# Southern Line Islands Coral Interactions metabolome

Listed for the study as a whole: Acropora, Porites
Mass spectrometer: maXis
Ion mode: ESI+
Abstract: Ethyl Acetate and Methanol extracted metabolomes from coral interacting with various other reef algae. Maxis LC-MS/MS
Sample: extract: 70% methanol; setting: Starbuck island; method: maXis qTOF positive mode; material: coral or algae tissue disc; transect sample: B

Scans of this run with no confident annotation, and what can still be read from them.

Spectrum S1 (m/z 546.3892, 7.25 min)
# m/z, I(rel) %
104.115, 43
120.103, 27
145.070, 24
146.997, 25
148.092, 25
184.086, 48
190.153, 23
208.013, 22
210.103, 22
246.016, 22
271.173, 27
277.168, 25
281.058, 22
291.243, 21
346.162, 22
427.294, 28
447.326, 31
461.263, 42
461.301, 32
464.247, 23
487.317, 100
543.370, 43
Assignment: Tentative composition C27H58NNaO6P+.

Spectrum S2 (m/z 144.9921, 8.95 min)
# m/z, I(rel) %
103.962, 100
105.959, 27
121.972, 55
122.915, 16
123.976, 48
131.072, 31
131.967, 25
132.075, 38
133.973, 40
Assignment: Likely inorganic or metal-containing ion. (p = 0.80)

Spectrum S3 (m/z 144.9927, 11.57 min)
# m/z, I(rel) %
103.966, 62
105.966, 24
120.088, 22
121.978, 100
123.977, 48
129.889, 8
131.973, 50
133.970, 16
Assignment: Likely inorganic or metal-containing ion. (p = 0.80)

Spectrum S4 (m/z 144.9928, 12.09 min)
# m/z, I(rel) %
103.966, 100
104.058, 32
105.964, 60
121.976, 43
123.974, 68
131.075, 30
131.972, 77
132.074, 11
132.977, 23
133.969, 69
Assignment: Likely inorganic or metal-containing ion. (p = 0.80)
